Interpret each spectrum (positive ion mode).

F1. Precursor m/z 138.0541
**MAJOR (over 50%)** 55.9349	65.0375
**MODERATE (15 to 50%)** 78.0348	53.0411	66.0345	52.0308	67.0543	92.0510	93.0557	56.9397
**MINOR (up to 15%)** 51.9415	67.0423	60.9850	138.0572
Ion formula C7H8NO2+; adduct and structure open. Elutes at 3 s.

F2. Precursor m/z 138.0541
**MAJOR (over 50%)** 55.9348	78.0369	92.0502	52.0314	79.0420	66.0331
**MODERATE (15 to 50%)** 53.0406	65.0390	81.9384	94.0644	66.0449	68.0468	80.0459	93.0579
Mass differences fit CO2 to 94.0644, CH2O2 to 92.0502. Ion formula C7H8NO2+; adduct and structure open. Likely class: Pyridines and derivatives. Estimated probability 1.00. Elutes at 5 s.

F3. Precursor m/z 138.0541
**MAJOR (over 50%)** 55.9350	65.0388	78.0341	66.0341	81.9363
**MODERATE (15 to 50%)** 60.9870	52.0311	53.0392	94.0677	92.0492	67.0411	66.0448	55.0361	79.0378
Mass differences fit CH2O2 to 92.0492, C2H4O2 to 78.0341. Ion formula C7H8NO2+; adduct and structure open. Likely class: Pyridines and derivatives. Estimated probability 1.00. Elutes at 5 s.

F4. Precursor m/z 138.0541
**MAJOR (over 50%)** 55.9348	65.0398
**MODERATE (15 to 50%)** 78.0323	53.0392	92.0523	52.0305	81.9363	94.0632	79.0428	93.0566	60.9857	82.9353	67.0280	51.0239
Mass differences fit C2H4O2 to 78.0323. Ion formula C7H8NO2+; adduct and structure open. Elutes at 7 s.

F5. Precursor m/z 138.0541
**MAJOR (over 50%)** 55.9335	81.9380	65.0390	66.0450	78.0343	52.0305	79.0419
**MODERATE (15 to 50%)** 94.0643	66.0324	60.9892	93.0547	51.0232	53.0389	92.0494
Mass differences fit CO2 to 94.0643, CH2O2 to 92.0494, C2H4O2 to 78.0343. Ion formula C7H8NO2+; adduct and structure open. Estimated probability 1.00. Elutes at 8 s.

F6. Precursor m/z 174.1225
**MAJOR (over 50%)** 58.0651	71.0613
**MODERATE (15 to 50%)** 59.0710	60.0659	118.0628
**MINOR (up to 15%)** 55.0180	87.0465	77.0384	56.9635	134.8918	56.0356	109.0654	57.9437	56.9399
Best ion formula, uncertain: C7H16N3O2+. Estimated probability 0.83. Elutes at 11 s.

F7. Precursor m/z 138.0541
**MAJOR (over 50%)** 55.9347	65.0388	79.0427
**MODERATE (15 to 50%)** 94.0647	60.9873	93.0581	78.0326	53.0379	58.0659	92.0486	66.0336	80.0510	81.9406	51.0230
Mass differences fit CO2 to 94.0647, CH2O2 to 92.0486, C2H4O2 to 78.0326. Ion formula C7H8NO2+; adduct and structure open. Likely class: Pyridines and derivatives. Estimated probability 1.00. Elutes at 11 s.

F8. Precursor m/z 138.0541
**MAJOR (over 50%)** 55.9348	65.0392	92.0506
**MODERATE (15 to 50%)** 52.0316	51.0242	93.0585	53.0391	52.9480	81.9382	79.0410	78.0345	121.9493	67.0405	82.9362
Mass differences fit C2H4O2 to 78.0345. Ion formula C7H8NO2+; adduct and structure open. Likely class: Pyridines and derivatives. Estimated probability 1.00. Elutes at 13 s.

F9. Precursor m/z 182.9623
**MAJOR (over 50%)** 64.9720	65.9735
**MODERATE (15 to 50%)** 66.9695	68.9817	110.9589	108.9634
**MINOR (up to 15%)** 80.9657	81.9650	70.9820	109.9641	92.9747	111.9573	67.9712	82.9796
Reads as inorganic or metal-containing ion. Estimated probability 0.80. Elutes at 15 s.

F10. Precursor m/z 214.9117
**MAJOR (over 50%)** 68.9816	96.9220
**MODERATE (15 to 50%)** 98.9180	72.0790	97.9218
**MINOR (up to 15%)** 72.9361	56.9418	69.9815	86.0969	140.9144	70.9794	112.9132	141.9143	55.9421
Reads as inorganic or metal-containing ion. Estimated probability 0.80. Elutes at 15 s.

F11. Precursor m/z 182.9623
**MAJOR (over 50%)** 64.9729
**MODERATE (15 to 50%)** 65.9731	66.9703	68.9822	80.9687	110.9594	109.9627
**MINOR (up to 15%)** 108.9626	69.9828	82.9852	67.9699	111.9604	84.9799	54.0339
Reads as inorganic or metal-containing ion. Estimated probability 0.80. Elutes at 15 s.

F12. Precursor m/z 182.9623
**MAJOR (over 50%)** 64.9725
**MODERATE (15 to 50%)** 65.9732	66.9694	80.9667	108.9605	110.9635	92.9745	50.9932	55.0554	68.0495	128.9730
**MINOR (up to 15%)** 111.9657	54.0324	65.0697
Reads as inorganic or metal-containing ion. Estimated probability 0.80. Elutes at 16 s.

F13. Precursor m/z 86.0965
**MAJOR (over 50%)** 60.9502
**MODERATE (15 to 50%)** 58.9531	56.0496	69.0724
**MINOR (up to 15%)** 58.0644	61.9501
Mass differences fit C2H4 to 58.0644. Best ion formula, uncertain: C5H12N+. Much of the strong signal is not assigned to this ion. Elutes at 16 s.

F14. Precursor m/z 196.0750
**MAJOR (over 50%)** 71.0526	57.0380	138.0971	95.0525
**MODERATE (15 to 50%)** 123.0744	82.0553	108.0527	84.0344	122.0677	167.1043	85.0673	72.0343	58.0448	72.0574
Formula: undetermined. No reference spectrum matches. Elutes at 19 s.

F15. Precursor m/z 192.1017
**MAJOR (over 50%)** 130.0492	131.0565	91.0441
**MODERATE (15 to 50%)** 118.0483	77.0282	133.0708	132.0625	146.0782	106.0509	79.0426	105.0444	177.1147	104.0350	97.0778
Ion formula C11H14NO2+; adduct and structure open. A better scan would help confirm this. Much of the strong signal is not assigned to this ion. Elutes at 21 s.

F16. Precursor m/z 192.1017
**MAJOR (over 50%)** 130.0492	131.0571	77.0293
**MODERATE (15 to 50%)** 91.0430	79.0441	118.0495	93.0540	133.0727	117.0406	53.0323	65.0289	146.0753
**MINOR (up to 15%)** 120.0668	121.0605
Ion formula C11H14NO2+; adduct and structure open. A better scan would help confirm this. Much of the strong signal is not assigned to this ion. Elutes at 21 s.

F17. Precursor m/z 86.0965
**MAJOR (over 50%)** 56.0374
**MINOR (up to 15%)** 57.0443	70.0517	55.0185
Best ion formula, uncertain: C5H12N+. A better scan would help confirm this. Much of the strong signal is not assigned to this ion. Elutes at 23 s.

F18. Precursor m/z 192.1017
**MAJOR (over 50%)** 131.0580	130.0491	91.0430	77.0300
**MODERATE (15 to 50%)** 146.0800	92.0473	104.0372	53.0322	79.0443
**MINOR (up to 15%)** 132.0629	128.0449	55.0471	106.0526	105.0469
Ion formula C11H14NO2+; adduct and structure open. A better scan would help confirm this. Much of the strong signal is not assigned to this ion. Elutes at 25 s.

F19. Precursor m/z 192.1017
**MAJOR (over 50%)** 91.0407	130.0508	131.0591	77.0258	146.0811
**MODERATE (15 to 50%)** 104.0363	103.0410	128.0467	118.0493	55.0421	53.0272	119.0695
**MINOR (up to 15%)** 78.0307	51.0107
Ion formula C11H14NO2+; adduct and structure open. A better scan would help confirm this. Much of the strong signal is not assigned to this ion. Elutes at 25 s.

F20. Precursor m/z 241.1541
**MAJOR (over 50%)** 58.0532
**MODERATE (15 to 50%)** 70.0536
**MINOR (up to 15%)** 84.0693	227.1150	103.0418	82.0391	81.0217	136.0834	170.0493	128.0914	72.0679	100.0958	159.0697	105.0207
Best ion formula, uncertain: C12H21N2O3+. Another ion of the same compound would help confirm this. Estimated probability 0.74. Elutes at 25 s.

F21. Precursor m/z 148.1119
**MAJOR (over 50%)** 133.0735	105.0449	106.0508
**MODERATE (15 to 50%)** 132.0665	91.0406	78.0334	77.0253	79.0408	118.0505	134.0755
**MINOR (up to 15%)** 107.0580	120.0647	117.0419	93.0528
Best ion formula, uncertain: C10H14N+. A better scan would help confirm this. Much of the strong signal is not assigned to this ion. Elutes at 26 s.

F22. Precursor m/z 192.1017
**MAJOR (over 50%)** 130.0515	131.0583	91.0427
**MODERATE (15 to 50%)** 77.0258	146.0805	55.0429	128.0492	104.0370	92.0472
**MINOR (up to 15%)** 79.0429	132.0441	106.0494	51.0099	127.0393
Ion formula C11H14NO2+; adduct and structure open. A better scan would help confirm this. Much of the strong signal is not assigned to this ion. Elutes at 26 s.

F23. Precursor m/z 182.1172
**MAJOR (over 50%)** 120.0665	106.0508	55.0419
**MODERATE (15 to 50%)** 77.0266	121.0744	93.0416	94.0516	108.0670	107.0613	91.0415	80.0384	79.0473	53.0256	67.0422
Best ion formula, uncertain: C10H16NO2+. Another ion of the same compound would help confirm this. Much of the strong signal is not assigned to this ion. Elutes at 29 s.

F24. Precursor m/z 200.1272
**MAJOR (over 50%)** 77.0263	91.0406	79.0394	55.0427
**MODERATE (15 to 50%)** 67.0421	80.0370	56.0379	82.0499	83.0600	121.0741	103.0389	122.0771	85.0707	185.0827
Best ion formula, uncertain: C10H18NO3+. Estimated probability 0.73. Elutes at 29 s.

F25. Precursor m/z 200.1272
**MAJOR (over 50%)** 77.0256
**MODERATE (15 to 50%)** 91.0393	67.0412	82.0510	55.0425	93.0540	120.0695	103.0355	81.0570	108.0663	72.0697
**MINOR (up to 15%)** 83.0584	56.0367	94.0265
Best ion formula, uncertain: C10H18NO3+. Estimated probability 0.82. Elutes at 30 s.

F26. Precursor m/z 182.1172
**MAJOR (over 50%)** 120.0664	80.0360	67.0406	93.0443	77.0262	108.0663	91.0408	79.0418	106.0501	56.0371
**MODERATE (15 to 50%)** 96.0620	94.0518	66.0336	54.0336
Best ion formula, uncertain: C10H16NO2+. Much of the strong signal is not assigned to this ion. Elutes at 30 s.

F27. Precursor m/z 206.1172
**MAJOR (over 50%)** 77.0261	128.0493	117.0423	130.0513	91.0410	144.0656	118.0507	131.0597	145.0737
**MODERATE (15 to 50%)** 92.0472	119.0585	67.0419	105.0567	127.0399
Ion formula C12H16NO2+; adduct and structure open. A better scan would help confirm this. Much of the strong signal is not assigned to this ion. Elutes at 30 s.

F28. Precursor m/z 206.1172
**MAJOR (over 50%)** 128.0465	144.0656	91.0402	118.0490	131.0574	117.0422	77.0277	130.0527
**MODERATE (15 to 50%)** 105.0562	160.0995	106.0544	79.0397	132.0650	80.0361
Ion formula C12H16NO2+; adduct and structure open. A better scan would help confirm this. Much of the strong signal is not assigned to this ion. Elutes at 31 s.

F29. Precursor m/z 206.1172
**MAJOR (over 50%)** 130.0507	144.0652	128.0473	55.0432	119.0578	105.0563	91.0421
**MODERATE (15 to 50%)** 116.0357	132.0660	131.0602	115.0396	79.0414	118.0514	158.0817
Ion formula C12H16NO2+; adduct and structure open. A better scan would help confirm this. Much of the strong signal is not assigned to this ion. Elutes at 32 s.

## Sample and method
Species named by the depositors: Marine sponges, algae and tunicates
Study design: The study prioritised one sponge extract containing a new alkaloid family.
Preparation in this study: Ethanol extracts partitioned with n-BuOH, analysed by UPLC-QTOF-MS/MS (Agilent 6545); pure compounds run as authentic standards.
Sample metadata: extract: n-BuOH partition of EtOH extract; method: UPLC-QTOF MS/MS, Agilent 6545; material: marine sponge n-BuOH extract
Dataset: Marine Specimens Lab
